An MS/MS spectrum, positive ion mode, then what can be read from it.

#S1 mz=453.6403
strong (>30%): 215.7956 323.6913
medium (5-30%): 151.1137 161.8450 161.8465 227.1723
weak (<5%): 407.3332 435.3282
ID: Likely inorganic or metal-containing ion. Confidence 0.65. It comes off at 10.6 min.

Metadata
Instrument: solariX
Preparation in this study: Solid-phase extraction of DOM (PPL), LC-MS/MS in positive mode on a solariX instrument.
Method: positive mode MS2, solariX
Run type: pooled QC
Dataset: DOM Interlab-LCMS 2021- Lab 023
